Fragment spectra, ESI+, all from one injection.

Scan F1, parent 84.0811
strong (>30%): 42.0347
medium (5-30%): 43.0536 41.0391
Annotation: Fragment formulas: 43.0536 C3H7+, 42.0347 C2H4N+. Ion C5H10N+, likely [M+H]+ of C5H9N; structure open. Likely class: Organonitrogen compounds. Estimated probability 0.88. Eluted at 769 s.
Chance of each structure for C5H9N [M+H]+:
21% Isovaleronitrile, CC(C)CC#N
79% not listed

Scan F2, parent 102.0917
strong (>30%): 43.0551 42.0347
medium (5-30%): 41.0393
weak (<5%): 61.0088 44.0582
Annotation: Assigned ions: 43.0551 C3H7+, 42.0347 C2H4N+, 41.0393 C3H5+. Best ion formula, uncertain: C5H12NO+. Estimated probability 0.87. Eluted at 802 s.

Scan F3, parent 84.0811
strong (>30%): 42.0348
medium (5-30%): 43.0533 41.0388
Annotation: Fragments: 43.0533 C3H7+, 42.0348 C2H4N+, 41.0388 C3H5+. Ion C5H10N+, likely [M+H]+ of C5H9N; structure open. Likely class: Organonitrogen compounds. Estimated probability 0.88. Eluted at 844 s.
Chance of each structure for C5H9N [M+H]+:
21% Isovaleronitrile, CC(C)CC#N
79% not listed

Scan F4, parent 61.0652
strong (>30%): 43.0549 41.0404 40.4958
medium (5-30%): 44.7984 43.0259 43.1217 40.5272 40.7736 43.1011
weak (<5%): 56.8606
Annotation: Best ion formula, uncertain: C3H9O+. Much of the strong signal is not assigned to this ion. Eluted at 862 s.

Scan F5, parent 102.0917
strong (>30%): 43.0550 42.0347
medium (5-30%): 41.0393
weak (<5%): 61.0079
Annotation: Best ion formula, uncertain: C5H12NO+. Estimated probability 0.87. Eluted at 899 s.

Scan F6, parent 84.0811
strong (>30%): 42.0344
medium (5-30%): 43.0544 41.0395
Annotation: Fragment formulas: 43.0544 C3H7+, 42.0344 C2H4N+, 41.0395 C3H5+. Ion C5H10N+, likely [M+H]+ of C5H9N; structure open. Likely class: Organonitrogen compounds. Estimated probability 0.88. Eluted at 926 s.
Chance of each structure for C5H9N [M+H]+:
21% Isovaleronitrile, CC(C)CC#N
79% not listed

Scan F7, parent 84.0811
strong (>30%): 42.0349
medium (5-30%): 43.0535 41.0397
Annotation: Best ion formula, uncertain: C5H10N+. Another ion of the same compound would help confirm this. Eluted at 983 s.

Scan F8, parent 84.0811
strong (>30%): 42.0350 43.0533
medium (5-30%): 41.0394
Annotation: Best ion formula, uncertain: C5H10N+. Another ion of the same compound would help confirm this. Eluted at 1015 s.

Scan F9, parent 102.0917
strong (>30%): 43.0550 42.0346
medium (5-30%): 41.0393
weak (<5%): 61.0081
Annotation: Peaks explained: 43.0550 C3H7+, 42.0346 C2H4N+, 41.0393 C3H5+. Best ion formula, uncertain: C5H12NO+. Estimated probability 0.87. Eluted at 1030 s.

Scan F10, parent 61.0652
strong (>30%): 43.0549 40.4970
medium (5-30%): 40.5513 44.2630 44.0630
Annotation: Ion C3H9O+, likely [M+H]+ of C3H8O; structure open. A better scan would help confirm this. Estimated probability 0.71. Eluted at 1034 s.
Chance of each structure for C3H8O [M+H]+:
26% Methoxyethane, CCOC
15% propan-2-ol, CC(C)O
7% 1-propanol, CCCO
52% not listed

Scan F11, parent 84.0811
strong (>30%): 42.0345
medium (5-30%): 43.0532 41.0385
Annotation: Main product ions: 43.0532 C3H7+, 42.0345 C2H4N+. Ion C5H10N+, likely [M+H]+ of C5H9N; structure open. Likely class: Organonitrogen compounds. Estimated probability 0.88. Eluted at 1047 s.
Chance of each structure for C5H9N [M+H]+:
21% Isovaleronitrile, CC(C)CC#N
79% not listed

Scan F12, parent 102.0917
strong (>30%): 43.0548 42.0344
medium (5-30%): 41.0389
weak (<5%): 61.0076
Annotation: Peaks explained: 43.0548 C3H7+, 42.0344 C2H4N+, 41.0389 C3H5+. Best ion formula, uncertain: C5H12NO+. Estimated probability 0.87. Eluted at 1062 s.

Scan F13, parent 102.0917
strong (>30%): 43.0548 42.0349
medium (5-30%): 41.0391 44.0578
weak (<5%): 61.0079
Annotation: Main product ions: 43.0548 C3H7+, 41.0391 C3H5+. Best ion formula, uncertain: C5H12NO+. Estimated probability 0.87. Eluted at 1129 s.

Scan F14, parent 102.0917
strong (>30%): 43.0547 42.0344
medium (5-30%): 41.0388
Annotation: Assigned ions: 43.0547 C3H7+, 42.0344 C2H4N+, 41.0388 C3H5+. Best ion formula, uncertain: C5H12NO+. Estimated probability 0.87. Eluted at 1196 s.

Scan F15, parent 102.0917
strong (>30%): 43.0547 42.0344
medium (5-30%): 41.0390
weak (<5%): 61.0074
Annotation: Assigned ions: 43.0547 C3H7+, 42.0344 C2H4N+, 41.0390 C3H5+. Best ion formula, uncertain: C5H12NO+. Estimated probability 0.87. Eluted at 1216 s.

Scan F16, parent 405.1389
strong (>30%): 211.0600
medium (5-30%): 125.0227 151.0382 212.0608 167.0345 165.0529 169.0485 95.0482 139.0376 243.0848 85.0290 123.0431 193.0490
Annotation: Assigned ions: 211.0600 C10H11O5+, 125.0227 C6H5O3+. Tentatively Kingiside, COC(=O)C1=COC(OC2OC(CO)C(O)C(O)C2O)C2C(C)OC(=O)CC12 or a related isomer (C17H24O11, [M+H]+). Likely class: Organooxygen compounds. Estimated probability 0.69. Eluted at 1240 s.
Chance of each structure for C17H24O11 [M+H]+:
69% Kingiside, COC(=O)C1=COC(OC2OC(CO)C(O)C(O)C2O)C2C(C)OC(=O)CC12
6% COC(=O)C1=COC(OC2OC(CO)C(O)C(O)C2O)C(C2CO2)C1CC=O
25% not listed

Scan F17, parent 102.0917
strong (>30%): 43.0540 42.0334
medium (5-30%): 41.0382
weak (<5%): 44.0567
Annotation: Assigned ions: 43.0540 C3H7+, 42.0334 C2H4N+, 41.0382 C3H5+. Best ion formula, uncertain: C5H12NO+. Estimated probability 0.87. Eluted at 1428 s.

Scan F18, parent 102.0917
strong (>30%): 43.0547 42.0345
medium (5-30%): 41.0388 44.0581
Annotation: Peaks explained: 43.0547 C3H7+, 42.0345 C2H4N+, 41.0388 C3H5+. Best ion formula, uncertain: C5H12NO+. Estimated probability 0.87. Eluted at 1563 s.

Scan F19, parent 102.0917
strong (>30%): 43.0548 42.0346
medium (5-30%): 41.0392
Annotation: Best ion formula, uncertain: C5H12NO+. Estimated probability 0.87. Eluted at 1643 s.

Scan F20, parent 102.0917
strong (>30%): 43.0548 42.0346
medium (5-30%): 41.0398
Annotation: Fragment formulas: 43.0548 C3H7+, 42.0346 C2H4N+. Best ion formula, uncertain: C5H12NO+. Estimated probability 0.87. Eluted at 1663 s.

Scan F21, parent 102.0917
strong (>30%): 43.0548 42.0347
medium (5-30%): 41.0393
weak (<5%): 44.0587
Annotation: Fragment formulas: 43.0548 C3H7+, 42.0347 C2H4N+, 41.0393 C3H5+. Best ion formula, uncertain: C5H12NO+. Estimated probability 0.87. Eluted at 1719 s.

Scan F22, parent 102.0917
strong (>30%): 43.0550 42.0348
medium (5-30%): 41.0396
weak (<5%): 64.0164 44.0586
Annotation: Peaks explained: 43.0550 C3H7+, 42.0348 C2H4N+, 41.0396 C3H5+. Best ion formula, uncertain: C5H12NO+. Estimated probability 0.87. Eluted at 1874 s.

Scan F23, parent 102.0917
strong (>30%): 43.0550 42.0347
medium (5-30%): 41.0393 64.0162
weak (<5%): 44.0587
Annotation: Fragments: 43.0550 C3H7+, 42.0347 C2H4N+, 41.0393 C3H5+. Best ion formula, uncertain: C5H12NO+. Estimated probability 0.87. Eluted at 2001 s.

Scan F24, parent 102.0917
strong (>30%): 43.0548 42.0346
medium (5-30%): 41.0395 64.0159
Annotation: Main product ions: 43.0548 C3H7+, 42.0346 C2H4N+, 41.0395 C3H5+. Best ion formula, uncertain: C5H12NO+. Estimated probability 0.87. Eluted at 2029 s.

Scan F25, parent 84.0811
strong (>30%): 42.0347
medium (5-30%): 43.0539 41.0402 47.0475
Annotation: Assigned ions: 43.0539 C3H7+, 42.0347 C2H4N+. Ion C5H10N+, likely [M+H]+ of C5H9N; structure open. Likely class: Organonitrogen compounds. Estimated probability 0.88. Eluted at 2038 s.
Chance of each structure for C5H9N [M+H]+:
16% Isovaleronitrile, CC(C)CC#N
84% not listed

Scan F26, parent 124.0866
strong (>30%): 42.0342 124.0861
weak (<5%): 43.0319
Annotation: Ion C6H10N3+, likely [M+H]+ of C6H9N3; structure open. Estimated probability 0.79. Eluted at 2129 s.
Chance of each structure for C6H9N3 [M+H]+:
31% benzene-1,3,5-triamine, Nc1cc(N)cc(N)c1
9% 3,3'-Iminobispropanenitrile, N#CCCNCCC#N
4% benzene-1,2,4-triamine, Nc1ccc(N)c(N)c1
56% not listed

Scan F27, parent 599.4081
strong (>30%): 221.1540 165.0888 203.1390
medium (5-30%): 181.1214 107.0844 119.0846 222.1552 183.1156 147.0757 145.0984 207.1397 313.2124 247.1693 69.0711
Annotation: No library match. Formula: undetermined. Low-mass fragments fit 147.0757 C5H11N2O3+, 119.0846 C9H11+. Eluted at 2148 s.

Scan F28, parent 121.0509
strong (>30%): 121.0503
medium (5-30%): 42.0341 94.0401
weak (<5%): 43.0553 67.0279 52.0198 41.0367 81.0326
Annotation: Main product ions: 94.0401 C4H4N3+, 67.0279 C3H3N2+. Ion C5H5N4+, likely [M+H]+ of C5H4N4; structure open. Eluted at 2228 s.

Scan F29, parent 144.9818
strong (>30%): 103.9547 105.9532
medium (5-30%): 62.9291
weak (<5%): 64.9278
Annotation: Likely inorganic or metal-containing ion. Estimated probability 0.80. Eluted at 2399 s.

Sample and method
Organism or sample type: Fraxinus excelsior
Instrument: 6520 Q-TOF LC/MS (Agilent)
Study design: Untargeted leaf metabolomics of ash (Fraxinus excelsior) trees with low or high susceptibility to ash dieback caused by Hymenoscyphus fraxineus. Five tolerant and five susceptible genotypes were each sampled in triplicate to find discriminating features such as iridoid glycosides.
Sample metadata: health: high susceptibility to ash dieback; genotype: tree genotype G; extract: 80% methanol; material: leaf
Dataset: MetaboLights MTBLS372 - GNPS Metabolomic profiling of Fraxinus excelsior genotypes tolerant or susceptible to ash dieback disease reveals changes in iridoid glycosides
Accession: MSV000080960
